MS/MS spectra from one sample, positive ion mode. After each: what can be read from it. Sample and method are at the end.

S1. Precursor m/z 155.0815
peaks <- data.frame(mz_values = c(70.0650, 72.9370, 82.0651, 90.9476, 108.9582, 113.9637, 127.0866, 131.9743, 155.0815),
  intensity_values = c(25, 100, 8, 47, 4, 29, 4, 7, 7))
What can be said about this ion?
Ion formula probably C7H11N2O2+. Some main peaks are unassigned, so the spectrum may be mixed. RT = 6.1 min

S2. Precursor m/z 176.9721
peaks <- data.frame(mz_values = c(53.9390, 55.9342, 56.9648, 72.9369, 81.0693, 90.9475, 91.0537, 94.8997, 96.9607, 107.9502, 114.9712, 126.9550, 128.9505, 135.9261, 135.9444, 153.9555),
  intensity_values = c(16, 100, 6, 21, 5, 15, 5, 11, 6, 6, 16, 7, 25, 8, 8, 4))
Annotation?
Likely inorganic or metal-containing ion. RT = 6.7 min

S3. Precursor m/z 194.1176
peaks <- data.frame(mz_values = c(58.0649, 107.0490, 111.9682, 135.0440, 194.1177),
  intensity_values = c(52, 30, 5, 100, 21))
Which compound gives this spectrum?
Mass differences fit C3H9N to 135.0440. Tentatively (4-carboxyphenyl)methyl-trimethylazanium, C[N+](C)(C)Cc1ccc(C(=O)O)cc1 (C11H16NO2, [M]+). RT = 6.6 min.
Structure candidates for C11H16NO2 [M]+, most likely first: (4-carboxyphenyl)methyl-trimethylazanium, C[N+](C)(C)Cc1ccc(C(=O)O)cc1 0.58; (3-carboxyphenyl)methyl-trimethylazanium, C[N+](C)(C)Cc1cccc(C(=O)O)c1 0.06; something else 0.36

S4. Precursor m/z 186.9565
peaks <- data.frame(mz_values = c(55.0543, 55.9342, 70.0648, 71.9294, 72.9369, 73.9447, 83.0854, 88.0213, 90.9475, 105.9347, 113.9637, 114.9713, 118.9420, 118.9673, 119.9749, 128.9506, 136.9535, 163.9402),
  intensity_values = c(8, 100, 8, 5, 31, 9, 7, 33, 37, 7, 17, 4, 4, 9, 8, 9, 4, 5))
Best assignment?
Likely inorganic or metal-containing ion. RT = 6.1 min

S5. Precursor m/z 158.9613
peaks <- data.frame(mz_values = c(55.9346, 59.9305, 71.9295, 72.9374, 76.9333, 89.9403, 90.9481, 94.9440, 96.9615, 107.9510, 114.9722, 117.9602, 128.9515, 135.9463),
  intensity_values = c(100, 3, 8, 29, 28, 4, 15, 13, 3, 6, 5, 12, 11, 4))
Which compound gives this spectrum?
Likely inorganic or metal-containing ion. RT = 6.2 min

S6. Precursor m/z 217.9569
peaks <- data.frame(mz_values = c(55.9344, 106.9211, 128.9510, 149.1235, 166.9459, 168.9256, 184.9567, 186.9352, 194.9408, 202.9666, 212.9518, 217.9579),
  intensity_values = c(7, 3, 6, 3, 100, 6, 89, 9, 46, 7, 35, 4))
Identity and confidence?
Likely inorganic or metal-containing ion. RT = 5.8 min

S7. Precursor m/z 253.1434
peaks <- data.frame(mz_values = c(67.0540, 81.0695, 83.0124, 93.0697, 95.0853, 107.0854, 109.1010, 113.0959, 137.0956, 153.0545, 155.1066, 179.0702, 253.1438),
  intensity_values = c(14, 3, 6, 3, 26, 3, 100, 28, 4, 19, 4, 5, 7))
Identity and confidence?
Likely formula C14H20O4 ([M+H]+, ion C14H21O4+). RT = 6.1 min.
Structure candidates for C14H20O4 [M+H]+, most likely first: 4-hydroxy-3-methyl-6-[(5R)-5-methyl-6-oxoheptyl]pyran-2-one, CC(=O)C(C)CCCCc1cc(O)c(C)c(=O)o1 0.44; something else 0.56

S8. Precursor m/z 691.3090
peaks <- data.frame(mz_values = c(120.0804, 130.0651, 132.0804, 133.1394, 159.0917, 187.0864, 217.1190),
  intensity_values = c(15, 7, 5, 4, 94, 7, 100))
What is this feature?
By mass alone: 159.0917 C10H11N2+, 130.0651 C9H8N+, 120.0804 C8H10N+. Often a marker: 159.0917 (tryptophan immonium), 120.0804 (phenylalanine immonium); isomers are possible. Ranked ion formulas (unconfirmed): C35H43N6O9+ (score 0.11, explains 94%). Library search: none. RT = 6.6 min

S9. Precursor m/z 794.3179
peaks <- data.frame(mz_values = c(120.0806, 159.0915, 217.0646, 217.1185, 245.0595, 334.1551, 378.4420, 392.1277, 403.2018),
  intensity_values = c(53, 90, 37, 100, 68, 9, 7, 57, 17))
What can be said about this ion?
By mass alone: 159.0915 C10H11N2+, 120.0806 C8H10N+. Often a marker: 159.0915 (tryptophan immonium), 120.0806 (phenylalanine immonium); isomers are possible. No confident formula. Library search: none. RT = 6.0 min

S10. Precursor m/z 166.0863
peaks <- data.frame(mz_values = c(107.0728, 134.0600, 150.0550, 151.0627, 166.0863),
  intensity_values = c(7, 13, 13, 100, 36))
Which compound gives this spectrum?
Mass differences fit CH4O to 134.0600. [M+H]+ of C9H11NO2, probably 4-(Dimethylamino)benzoic acid, CN(C)c1ccc(C(=O)O)cc1. Likely class: Benzene and substituted derivatives. RT = 5.8 min.
Structure candidates for C9H11NO2 [M+H]+, most likely first: 4-(Dimethylamino)benzoic acid, CN(C)c1ccc(C(=O)O)cc1 0.75; 3-(dimethylamino)benzoic acid, CN(C)c1cccc(C(=O)O)c1 0.11; something else 0.14

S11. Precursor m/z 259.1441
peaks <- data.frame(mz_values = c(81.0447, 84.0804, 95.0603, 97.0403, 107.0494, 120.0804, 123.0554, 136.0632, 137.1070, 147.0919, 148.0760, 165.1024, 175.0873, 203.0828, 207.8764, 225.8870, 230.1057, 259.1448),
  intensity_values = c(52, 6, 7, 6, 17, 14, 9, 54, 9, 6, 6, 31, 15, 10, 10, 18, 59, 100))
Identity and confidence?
Ion formula probably C15H19N2O2+. RT = 6.5 min

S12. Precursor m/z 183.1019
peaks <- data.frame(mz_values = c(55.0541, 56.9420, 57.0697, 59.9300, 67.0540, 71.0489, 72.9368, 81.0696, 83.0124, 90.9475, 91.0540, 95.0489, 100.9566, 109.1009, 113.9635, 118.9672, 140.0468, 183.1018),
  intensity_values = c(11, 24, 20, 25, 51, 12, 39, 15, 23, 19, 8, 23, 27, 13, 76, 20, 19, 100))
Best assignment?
Mass differences fit C2H2O3 to 109.1009. Likely formula C10H14O3 ([M+H]+, ion C10H15O3+). RT = 6.1 min

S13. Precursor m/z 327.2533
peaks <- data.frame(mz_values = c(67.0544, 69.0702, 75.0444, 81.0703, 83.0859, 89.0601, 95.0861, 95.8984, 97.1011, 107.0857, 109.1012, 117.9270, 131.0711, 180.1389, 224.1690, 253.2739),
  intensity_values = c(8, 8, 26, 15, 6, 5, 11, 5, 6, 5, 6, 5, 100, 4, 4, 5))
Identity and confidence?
Ion formula probably C19H35O4+. RT = 6.5 min

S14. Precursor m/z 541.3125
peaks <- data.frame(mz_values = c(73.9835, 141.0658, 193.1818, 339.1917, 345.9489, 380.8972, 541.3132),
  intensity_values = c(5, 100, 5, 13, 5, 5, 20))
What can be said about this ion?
By mass alone: 141.0658 C6H9N2O2+. Ranked ion formulas (unconfirmed): C27H45N2O9+ (score 0.27, explains 70%). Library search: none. RT = 6.8 min

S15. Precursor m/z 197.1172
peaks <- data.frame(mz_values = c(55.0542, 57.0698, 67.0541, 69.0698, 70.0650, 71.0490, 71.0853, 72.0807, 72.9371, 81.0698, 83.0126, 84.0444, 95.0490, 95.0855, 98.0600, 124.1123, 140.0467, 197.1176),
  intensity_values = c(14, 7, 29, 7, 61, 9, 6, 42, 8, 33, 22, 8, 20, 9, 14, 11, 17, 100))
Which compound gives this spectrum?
By mass alone: 95.0490 C6H7O+, 83.0126 C4H3O2+, 81.0698 C6H9+, 72.0807 C4H10N+, 67.0541 C5H7+. No confident formula. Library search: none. RT = 6.5 min

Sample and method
Organism or sample type: Amycolatopsis japonicum
Instrument: Orbitrap ID-X
Preparation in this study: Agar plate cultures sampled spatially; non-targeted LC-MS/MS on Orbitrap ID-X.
Setting: agar plate
Study: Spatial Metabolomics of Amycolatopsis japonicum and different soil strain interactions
Tags: Amycolatopsis japonicum, Soil bacteria, Metabolic interaction
